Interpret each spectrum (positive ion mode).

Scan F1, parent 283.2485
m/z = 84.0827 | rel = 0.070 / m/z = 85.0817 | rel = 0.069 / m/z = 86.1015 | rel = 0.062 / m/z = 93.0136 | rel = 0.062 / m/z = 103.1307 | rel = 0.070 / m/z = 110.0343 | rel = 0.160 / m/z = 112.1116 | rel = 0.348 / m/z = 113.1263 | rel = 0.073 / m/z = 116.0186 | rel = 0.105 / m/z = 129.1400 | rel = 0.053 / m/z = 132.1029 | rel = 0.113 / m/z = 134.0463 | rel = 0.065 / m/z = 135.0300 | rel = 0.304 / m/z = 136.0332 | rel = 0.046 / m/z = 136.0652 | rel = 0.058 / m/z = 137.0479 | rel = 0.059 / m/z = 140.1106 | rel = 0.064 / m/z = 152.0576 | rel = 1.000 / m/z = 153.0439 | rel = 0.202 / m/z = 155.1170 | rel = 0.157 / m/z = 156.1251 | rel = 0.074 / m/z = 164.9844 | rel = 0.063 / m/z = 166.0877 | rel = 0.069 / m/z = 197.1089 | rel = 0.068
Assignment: By mass alone: 129.1400 C7H17N2+, 112.1116 C7H14N+. No confident formula. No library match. It comes off at 0.4 min.

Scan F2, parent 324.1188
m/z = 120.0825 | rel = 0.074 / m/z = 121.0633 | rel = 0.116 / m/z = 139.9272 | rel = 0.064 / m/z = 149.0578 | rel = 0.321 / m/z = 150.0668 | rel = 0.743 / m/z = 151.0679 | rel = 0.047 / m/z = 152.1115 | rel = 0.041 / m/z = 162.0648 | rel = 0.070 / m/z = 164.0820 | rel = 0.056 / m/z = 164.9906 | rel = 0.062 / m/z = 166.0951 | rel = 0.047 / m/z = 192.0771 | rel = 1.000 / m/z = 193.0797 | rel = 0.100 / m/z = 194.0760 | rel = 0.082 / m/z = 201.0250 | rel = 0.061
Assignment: C14H18N3O6+; most likely C14H17N3O6 as [M+H]+. No structure assigned. It comes off at 0.9 min.
Assigned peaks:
  m/z 150.0668 C7H8N3O+
  m/z 164.0820 C8H10N3O+
  m/z 192.0771 C9H10N3O2+
  m/z 194.0760 C5H12N3O5+

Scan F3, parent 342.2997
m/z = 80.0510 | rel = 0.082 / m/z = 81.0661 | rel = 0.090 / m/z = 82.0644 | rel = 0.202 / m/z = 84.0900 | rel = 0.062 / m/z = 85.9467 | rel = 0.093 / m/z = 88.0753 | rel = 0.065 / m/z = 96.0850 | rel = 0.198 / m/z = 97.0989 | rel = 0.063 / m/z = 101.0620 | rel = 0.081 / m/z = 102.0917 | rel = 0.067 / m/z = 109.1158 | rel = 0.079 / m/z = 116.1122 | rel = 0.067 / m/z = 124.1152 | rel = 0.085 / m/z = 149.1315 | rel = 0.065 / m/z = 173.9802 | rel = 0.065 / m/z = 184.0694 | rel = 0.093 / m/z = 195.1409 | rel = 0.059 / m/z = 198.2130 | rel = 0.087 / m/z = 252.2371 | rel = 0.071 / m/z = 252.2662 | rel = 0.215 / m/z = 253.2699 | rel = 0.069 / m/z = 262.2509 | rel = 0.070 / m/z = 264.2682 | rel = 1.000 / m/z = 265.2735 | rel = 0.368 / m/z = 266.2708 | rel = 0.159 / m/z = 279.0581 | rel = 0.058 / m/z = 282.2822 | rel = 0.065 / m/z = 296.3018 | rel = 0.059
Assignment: Probably Cer 20:1;O2, C20H39NO3, as [M+H]+. It comes off at 7.4 min.
Assigned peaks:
  m/z 82.0644 C5H8N+
  m/z 88.0753 C4H10NO+
  m/z 102.0917 C5H12NO+
  m/z 149.1315 C11H17+
  m/z 262.2509 C18H32N+ loss of C2H8O3
  m/z 264.2682 C18H34N+ loss of C2H6O3

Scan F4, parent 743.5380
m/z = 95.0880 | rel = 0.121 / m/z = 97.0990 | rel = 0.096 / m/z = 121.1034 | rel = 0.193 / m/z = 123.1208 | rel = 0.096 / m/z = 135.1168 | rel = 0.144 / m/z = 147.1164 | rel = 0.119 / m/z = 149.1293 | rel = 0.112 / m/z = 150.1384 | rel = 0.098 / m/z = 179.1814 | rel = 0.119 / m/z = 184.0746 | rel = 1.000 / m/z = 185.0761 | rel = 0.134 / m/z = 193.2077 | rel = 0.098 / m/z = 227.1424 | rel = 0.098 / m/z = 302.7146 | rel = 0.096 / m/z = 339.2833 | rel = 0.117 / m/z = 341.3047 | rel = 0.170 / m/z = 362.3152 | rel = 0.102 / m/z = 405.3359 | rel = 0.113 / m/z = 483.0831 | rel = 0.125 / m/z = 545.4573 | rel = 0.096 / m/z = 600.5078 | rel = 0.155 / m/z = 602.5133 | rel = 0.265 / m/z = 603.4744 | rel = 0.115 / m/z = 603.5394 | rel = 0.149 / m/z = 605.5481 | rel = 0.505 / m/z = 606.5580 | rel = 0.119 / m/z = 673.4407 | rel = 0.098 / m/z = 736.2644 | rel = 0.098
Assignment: Tentative composition C41H77NO8P+. The selected precursor is its M+1 isotope peak. It comes off at 8.8 min.

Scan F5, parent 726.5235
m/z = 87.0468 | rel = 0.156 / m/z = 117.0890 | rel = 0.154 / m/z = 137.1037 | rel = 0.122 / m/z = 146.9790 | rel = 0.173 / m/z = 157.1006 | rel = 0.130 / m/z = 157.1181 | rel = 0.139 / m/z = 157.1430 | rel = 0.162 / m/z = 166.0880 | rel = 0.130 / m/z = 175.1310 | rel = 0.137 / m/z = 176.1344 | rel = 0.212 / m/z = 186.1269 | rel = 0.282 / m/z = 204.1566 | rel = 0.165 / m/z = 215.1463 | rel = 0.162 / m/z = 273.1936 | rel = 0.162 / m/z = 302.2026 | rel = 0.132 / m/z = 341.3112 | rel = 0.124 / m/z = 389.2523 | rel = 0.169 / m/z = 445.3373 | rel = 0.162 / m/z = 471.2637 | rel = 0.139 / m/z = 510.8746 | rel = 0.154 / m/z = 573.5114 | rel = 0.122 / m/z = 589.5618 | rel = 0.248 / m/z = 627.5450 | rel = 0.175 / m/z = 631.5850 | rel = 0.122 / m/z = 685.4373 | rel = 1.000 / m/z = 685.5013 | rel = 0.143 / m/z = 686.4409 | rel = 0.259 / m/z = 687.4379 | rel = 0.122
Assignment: Tentative composition C39H78KNO6P+. This ion alone may not settle the call. Some main peaks are unassigned, so the spectrum may be mixed. It comes off at 9.4 min.

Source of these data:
Organism listed for the study: Homo sapiens
Mass spectrometer: maXis
Preparation in this study: Isolates cultured in artificial sputum medium in multiwell plates, extracted and analysed by LC-MS/MS on a maXis qTOF.
Medium: artificial sputum medium
Material: culture
Study: CF Strains ASM Media
